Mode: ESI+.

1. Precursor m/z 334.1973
72.081	6	C4H10N+
74.060	10	C3H8NO+
84.081	8	C5H10N+
86.097	35	C5H12N+
101.071	12	C4H9N2O+
110.071	6	C5H8N3+
128.071	8	C6H10NO2+
143.118	9	C7H15N2O+
156.077	11	C6H10N3O2+
181.086	8	C10H13O3+
187.145	100	C9H19N2O2+
188.148	10
215.139	27	C10H19N2O3+
281.150	7	C14H21N2O4+ (2 H2O + NH3 lost)
Tentatively Leu-Thr-Thr, CC(C)CC(N)C(=O)NC(C(=O)NC(C(=O)O)C(C)O)C(C)O or a related isomer (C14H27N3O6, [M+H]+). Estimated probability 0.51. Observed at 32 s.
Chance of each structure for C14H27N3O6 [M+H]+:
  0.28 Leu-Thr-Thr, CC(C)CC(N)C(=O)NC(C(=O)NC(C(=O)O)C(C)O)C(C)O
  0.08 Ile-Thr-Thr, CCC(C)C(N)C(=O)NC(C(=O)NC(C(=O)O)C(C)O)C(C)O
  0.64 something else

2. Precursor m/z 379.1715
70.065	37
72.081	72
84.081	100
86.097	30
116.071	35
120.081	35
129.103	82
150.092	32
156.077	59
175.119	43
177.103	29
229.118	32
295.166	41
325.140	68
Precursor loses 3 H2O to 325.140. By mass alone: 156.077 C6H10N3O2+, 150.092 C9H12NO+, 129.103 C6H13N2O+, 120.081 C8H10N+, 116.071 C5H10NO2+, 86.097 C5H12N+, 84.081 C5H10N+, 72.081 C4H10N+, 70.065 C4H8N+. Observed at 26 s.

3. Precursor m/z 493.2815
70.066	12	C4H8N+
84.081	22	C5H10N+
86.097	11	C5H12N+
98.097	18	C6H12N+
100.076	10	C5H10NO+
112.112	51	C7H14N+
129.139	36	C7H17N2+
155.118	36	C8H15N2O+
198.161	11	C10H20N3O+
212.176	18	C11H22N3O+
229.203	10	C11H25N4O+
240.171	12	C12H22N3O2+
265.087	14	C17H13O3+
493.282	100	C28H37N4O4+ precursor
Tentatively O=C1C2c3cc(ccc3OC2c2ccc(O)cc2)C2CC(O)=NCCCN1CCCCNCCCN2 or a related isomer (C28H36N4O4, [M+H]+). Class: 2-arylbenzofuran flavonoids. Estimated probability 0.52. Observed at 78 s.
Chance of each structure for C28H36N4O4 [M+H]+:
  0.36 O=C1C2c3cc(ccc3OC2c2ccc(O)cc2)C2CC(O)=NCCCN1CCCCNCCCN2
  0.12 O=C1CC2NCCCNCCCCN(CCCN1)C(=O)C1c3c(cccc32)OC1c1ccc(O)cc1
  0.09 O=C1CC2NCCCNCCCCN(CCCN1)C(=O)C=Cc1ccc(O)c(c1)Oc1ccc2cc1
  0.06 O=C1CC2NCCCCNCCCN(CCCN1)C(=O)C1c3cc2ccc3OC1c1ccc(O)cc1
  0.37 something else

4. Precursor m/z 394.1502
86.097	23
120.081	19
121.084	8
124.076	7
149.060	50	C9H9O2+
167.071	30	C9H11O3+
180.102	90	C10H14NO2+
187.145	7
299.092	34	C17H15O5+ (C2H9NO3 lost)
313.108	11	C18H17O5+ (CH7NO3 lost)
341.102	100	C19H17O6+ (2 H2O + NH3 lost)
342.106	20
359.113	23	C19H19O7+ (H2O + NH3 lost)
360.116	7
Best ion formula, uncertain: C19H24NO8+. Estimated probability 0.88. Observed at 186 s.

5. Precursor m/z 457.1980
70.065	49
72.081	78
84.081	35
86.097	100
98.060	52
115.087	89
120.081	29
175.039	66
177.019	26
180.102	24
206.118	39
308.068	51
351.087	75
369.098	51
Tentative formulas, best first: C24H29N2O7+ 0.62. The first would be C24H28N2O7 as [M+H]+. Assuming C24H29N2O7+: main product ions: 369.098 C20H17O7+, 206.118 C12H16NO2+, 180.102 C10H14NO2+, 177.019 C9H5O4+, 175.039 C10H7O3+, 120.081 C8H10N+, 115.087 C5H11N2O+, 98.060 C5H8NO+, 86.097 C5H12N+, 84.081 C5H10N+, 72.081 C4H10N+, 70.065 C4H8N+. Observed at 172 s.

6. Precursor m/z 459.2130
70.065	31	C4H8N+
72.081	73	C4H10N+
84.081	33	C5H10N+
86.097	100	C5H12N+
98.060	20	C5H8NO+
115.087	25	C5H11N2O+
120.081	19	C8H10N+
129.103	14	C6H13N2O+
187.145	16	C9H19N2O2+
201.124	19	C9H17N2O3+
311.091	25	C18H15O5+
371.113	48	C20H19O7+ (C4H12N2 lost)
442.187	15	C24H28NO7+ (NH3 lost)
459.214	22	C24H31N2O7+ precursor
Best ion formula, uncertain: C24H31N2O7+. Estimated probability 0.59. Observed at 171 s.

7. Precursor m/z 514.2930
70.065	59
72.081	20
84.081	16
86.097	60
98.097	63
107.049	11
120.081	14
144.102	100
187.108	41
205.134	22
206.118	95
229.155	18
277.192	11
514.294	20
By mass alone: 144.102 C7H14NO2+, 120.081 C8H10N+, 107.049 C7H7O+, 98.097 C6H12N+, 86.097 C5H12N+, 84.081 C5H10N+, 72.081 C4H10N+, 70.065 C4H8N+. Observed at 163 s.

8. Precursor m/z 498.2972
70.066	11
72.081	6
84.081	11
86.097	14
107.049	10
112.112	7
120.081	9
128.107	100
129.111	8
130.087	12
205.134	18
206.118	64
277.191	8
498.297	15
By mass alone: 130.087 C6H12NO2+, 128.107 C7H14NO+, 120.081 C8H10N+, 112.112 C7H14N+, 107.049 C7H7O+, 86.097 C5H12N+, 84.081 C5H10N+, 72.081 C4H10N+, 70.066 C4H8N+. Tentative formulas, best first: C28H40N3O5+ 0.38. Observed at 162 s.

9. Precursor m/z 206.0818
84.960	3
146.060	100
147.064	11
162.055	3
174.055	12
Probably not a sample metabolite as such: calcium adduct ion, CaC5H16N3O3+. Estimated probability 0.82. Observed at 183 s.

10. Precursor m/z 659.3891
70.065	89	C4H8N+
84.081	17	C5H10N+
86.097	28	C5H12N+
98.060	40	C5H8NO+
110.072	85	C5H8N3+
126.055	56	C6H8NO2+
167.118	16	C9H15N2O+
195.114	26	C10H15N2O2+
215.139	83	C10H19N2O3+
223.156	19	C11H19N4O+
312.192	88	C15H26N3O4+
313.196	19
409.245	100	C20H33N4O5+
410.248	21
Tentatively CC(C)CC(NC(=O)C(N)Cc1cnc[nH]1)C(=O)N1CCCC1C(=O)N1CCCC1C(=O)N1CCCC1C(=O)NC(C(=O)O)C(C)C or a related isomer (C32H50N8O7, [M+H]+). Estimated probability 0.52. Observed at 136 s.
Chance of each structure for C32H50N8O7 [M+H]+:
  0.21 CC(C)CC(NC(=O)C(N)Cc1cnc[nH]1)C(=O)N1CCCC1C(=O)N1CCCC1C(=O)N1CCCC1C(=O)NC(C(=O)O)C(C)C
  0.10 CCC(C)C(NC(=O)C(N)Cc1cnc[nH]1)C(=O)N1CCCC1C(=O)N1CCCC1C(=O)N1CCCC1C(=O)NC(C(=O)O)C(C)C (in silico)
  0.69 something else

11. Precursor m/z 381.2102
70.066	11	C4H8N+
72.081	27	C4H10N+
84.081	13	C5H10N+
86.097	32	C5H12N+
110.072	100	C5H8N3+
136.076	10	C8H10NO+
169.059	14	C5H10N2NaO3+
171.150	13	C9H19N2O+
178.134	17	C10H16N3+
223.156	42	C11H19N4O+
251.150	45	C12H19N4O2+
269.111	9	C10H18N2NaO5+
282.143	37	C11H21N3NaO4+ (C5H9NO lost)
381.211	60	C16H30N4NaO5+ precursor
Likely formula C16H30N4O5 ([M+Na]+, ion C16H30N4NaO5+). A better scan would help confirm this. Estimated probability 0.71. Observed at 122 s.

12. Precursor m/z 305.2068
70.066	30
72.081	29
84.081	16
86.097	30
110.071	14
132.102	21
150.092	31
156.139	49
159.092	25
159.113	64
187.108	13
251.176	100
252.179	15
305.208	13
Precursor loses 3 H2O to 251.176. By mass alone: 159.113 C7H15N2O2+, 156.139 C9H18NO+, 132.102 C6H14NO2+, 110.071 C5H8N3+, 86.097 C5H12N+, 84.081 C5H10N+, 72.081 C4H10N+, 70.066 C4H8N+. Tentative formulas, best first: C14H29N2O5+ 0.25. Observed at 44 s.

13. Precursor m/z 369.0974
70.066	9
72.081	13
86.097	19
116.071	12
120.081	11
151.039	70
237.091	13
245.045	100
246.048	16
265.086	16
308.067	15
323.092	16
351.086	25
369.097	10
Precursor loses H2O to 351.086, CH2O2 to 323.092. By mass alone: 120.081 C8H10N+, 116.071 C5H10NO2+, 86.097 C5H12N+, 72.081 C4H10N+, 70.066 C4H8N+. Tentative formulas, best first: C12H21N2O9S+ 0.36. Observed at 178 s.

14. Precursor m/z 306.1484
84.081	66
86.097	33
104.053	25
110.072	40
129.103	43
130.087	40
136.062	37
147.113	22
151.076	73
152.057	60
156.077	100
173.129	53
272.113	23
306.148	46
Tentative formulas, best first: C12H24N3O4S+ 0.77. The first would be C12H23N3O4S as [M+H]+. Assuming C12H24N3O4S+: fragments: 173.129 C8H17N2O2+, 156.077 C6H10N3O2+, 151.076 C9H11O2+, 147.113 C6H15N2O2+, 130.087 C6H12NO2+, 129.103 C6H13N2O+, 110.072 C5H8N3+, 104.053 C4H10NS+, 86.097 C5H12N+, 84.081 C5H10N+. Observed at 25 s.

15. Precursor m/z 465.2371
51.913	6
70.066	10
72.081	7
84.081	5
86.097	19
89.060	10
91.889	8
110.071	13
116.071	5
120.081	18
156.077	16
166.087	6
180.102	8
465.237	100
By mass alone: 156.077 C6H10N3O2+, 120.081 C8H10N+, 116.071 C5H10NO2+, 110.071 C5H8N3+, 89.060 C4H9O2+, 86.097 C5H12N+, 84.081 C5H10N+, 72.081 C4H10N+, 70.066 C4H8N+. Observed at 183 s.

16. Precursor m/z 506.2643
70.065	43	C4H8N+
72.081	12	C4H10N+
84.081	9	C5H10N+
86.097	40	C5H12N+
104.053	7
116.071	8	C5H10NO2+
120.081	20	C8H10N+
124.076	6	C7H10NO+
136.076	7	C8H10NO+
180.102	17	C10H14NO2+
227.175	7	C12H23N2O2+
263.139	24	C14H19N2O3+
279.171	6	C15H23N2O3+
506.264	100	C27H37N3NaO5+ precursor
[M+Na]+ of C27H37N3O5; best candidate, uncertain: CC(=O)NCCCCN(CCCNC(=O)CCc1ccc(O)cc1)C(=O)CCc1ccc(O)cc1. Another ion of the same compound would help confirm this. Estimated probability 0.59. Observed at 184 s.

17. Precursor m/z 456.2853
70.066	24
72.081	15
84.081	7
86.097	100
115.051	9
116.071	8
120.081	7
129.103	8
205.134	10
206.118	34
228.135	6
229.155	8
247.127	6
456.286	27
By mass alone: 129.103 C6H13N2O+, 120.081 C8H10N+, 116.071 C5H10NO2+, 115.051 C4H7N2O2+, 86.097 C5H12N+, 84.081 C5H10N+, 72.081 C4H10N+, 70.066 C4H8N+. Tentative formulas, best first: C26H38N3O4+ 0.11. Observed at 159 s.

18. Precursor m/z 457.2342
86.097	29	C5H12N+
107.049	24	C7H7O+
124.076	16	C7H10NO+
125.108	23	C7H13N2+
126.092	68	C7H12NO+
143.118	25	C7H15N2O+
144.102	72	C7H14NO2+
180.102	100	C10H14NO2+
206.118	91	C12H16NO2+
207.121	12
291.171	40	C16H23N2O3+
292.155	15	C16H22NO4+
303.170	51	C17H23N2O3+
309.181	46	C16H25N2O4+
Best ion formula, uncertain: C25H33N2O6+. Estimated probability 0.50. Observed at 185 s.
Chance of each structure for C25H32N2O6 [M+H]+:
  0.12 O=C(O)CCCN(CCCNC(=O)CCc1ccc(O)cc1)C(=O)CCc1ccc(O)cc1 (in silico)
  0.88 something else

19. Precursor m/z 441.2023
70.065	28	C4H8N+
72.081	68	C4H10N+
86.097	69	C5H12N+
120.081	100	C8H10N+
128.107	24	C7H14NO+
136.076	43	C8H10NO+
137.060	51	C8H9O2+
166.087	27	C9H12NO2+
206.118	99	C12H16NO2+
249.160	26	C14H21N2O2+
288.123	62	C16H18NO4+
299.140	46	C17H19N2O3+
317.150	71	C17H21N2O4+
441.204	29	C24H29N2O6+ precursor
Best ion formula, uncertain: C24H29N2O6+. Estimated probability 0.79. Observed at 176 s.

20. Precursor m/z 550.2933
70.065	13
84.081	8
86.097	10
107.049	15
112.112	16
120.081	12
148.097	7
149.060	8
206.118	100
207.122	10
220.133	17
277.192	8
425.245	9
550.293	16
By mass alone: 148.097 C6H14NO3+, 120.081 C8H10N+, 112.112 C7H14N+, 107.049 C7H7O+, 86.097 C5H12N+, 84.081 C5H10N+, 70.065 C4H8N+. Tentative formulas, best first: C31H40N3O6+ 0.08. Observed at 167 s.

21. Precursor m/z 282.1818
69.070	8	C5H9+
70.065	15	C4H8N+
72.081	27	C4H10N+
84.081	23	C5H10N+
86.097	29	C5H12N+
89.060	13
100.076	100	C5H10NO+
116.071	9	C5H10NO2+
120.081	14	C8H10N+
129.103	9	C6H13N2O+
136.076	8	C8H10NO+
149.060	13	C9H9O2+
238.192	18	C13H24N3O+ (CO2 lost)
282.181	32	C14H24N3O3+ precursor
Best ion formula, uncertain: C14H24N3O3+. Another ion of the same compound would help confirm this. Estimated probability 0.74. Observed at 127 s.

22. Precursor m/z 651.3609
70.065	28	C4H8N+
86.097	63	C5H12N+
116.071	65	C5H10NO2+
212.129	43	C11H18NO3+
229.155	40	C11H21N2O3+
233.165	27	C14H21N2O+
264.123	78	C14H18NO4+
311.176	92	C19H23N2O2+
339.171	34	C20H23N2O3+
341.186	100	C20H25N2O3+
342.190	27
359.197	74	C20H27N2O4+
369.181	45	C21H25N2O4+
387.192	29	C21H27N2O5+
Best ion formula, uncertain: C32H51N4O10+. Estimated probability 0.64. Observed at 184 s.

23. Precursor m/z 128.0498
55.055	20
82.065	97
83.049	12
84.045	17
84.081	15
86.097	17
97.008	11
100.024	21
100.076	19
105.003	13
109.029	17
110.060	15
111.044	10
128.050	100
Best ion formula, uncertain: C9H6N+. Another ion of the same compound would help confirm this. Observed at 147 s.

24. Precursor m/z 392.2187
57.070	10	C4H9+
70.065	24	C4H8N+
71.086	14	C5H11+
72.081	10	C4H10N+
84.081	10	C5H10N+
86.097	71	C5H12N+
116.071	65	C5H10NO2+
120.081	14	C8H10N+
129.103	9	C6H13N2O+
136.076	53	C8H10NO+
149.024	100	C8H5O3+
150.027	17
249.160	36	C14H21N2O2+
277.154	9	C15H21N2O3+
Tentatively Leu-Tyr-Pro, CC(C)CC(N)C(=O)NC(Cc1ccc(O)cc1)C(=O)N1CCCC1C(=O)O or a related isomer (C20H29N3O5, [M+H]+). Estimated probability 0.52. Observed at 134 s.

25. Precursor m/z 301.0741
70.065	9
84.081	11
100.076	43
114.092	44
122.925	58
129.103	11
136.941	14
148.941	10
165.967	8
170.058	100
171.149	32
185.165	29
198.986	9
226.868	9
By mass alone: 100.076 C5H10NO+, 84.081 C5H10N+, 70.065 C4H8N+. Observed at 14 s.

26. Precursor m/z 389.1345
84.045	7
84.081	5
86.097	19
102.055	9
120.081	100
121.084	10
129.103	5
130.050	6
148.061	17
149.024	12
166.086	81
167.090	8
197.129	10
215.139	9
By mass alone: 148.061 C5H10NO4+, 130.050 C5H8NO3+, 120.081 C8H10N+, 102.055 C4H8NO2+, 86.097 C5H12N+, 84.081 C5H10N+, 84.045 C4H6NO+. Observed at 31 s.

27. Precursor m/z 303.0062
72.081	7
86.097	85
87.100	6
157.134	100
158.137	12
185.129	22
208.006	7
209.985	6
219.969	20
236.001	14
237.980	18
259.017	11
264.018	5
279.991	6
Precursor loses CO2 to 259.017. By mass alone: 86.097 C5H12N+, 72.081 C4H10N+. Observed at 116 s.

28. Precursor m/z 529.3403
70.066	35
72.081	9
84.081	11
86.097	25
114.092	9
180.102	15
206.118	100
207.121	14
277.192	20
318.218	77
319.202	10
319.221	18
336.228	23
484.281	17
By mass alone: 114.092 C6H12NO+, 86.097 C5H12N+, 84.081 C5H10N+, 72.081 C4H10N+, 70.066 C4H8N+. Observed at 185 s.

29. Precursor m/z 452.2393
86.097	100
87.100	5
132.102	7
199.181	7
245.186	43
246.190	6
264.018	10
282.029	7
By mass alone: 132.102 C6H14NO2+, 86.097 C5H12N+. Tentative formulas, best first: C22H34N3O7+ 0.30. Observed at 120 s.

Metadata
Sample origin: Homo sapiens
Instrument: Q Exactive
Study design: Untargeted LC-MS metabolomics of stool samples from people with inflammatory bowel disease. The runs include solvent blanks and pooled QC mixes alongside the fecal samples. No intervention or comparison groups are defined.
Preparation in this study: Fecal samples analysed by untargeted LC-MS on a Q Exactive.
Material: feces
Clinical group: inflammatory bowel disease
Data set: IBD Stool Samples Metabolomics
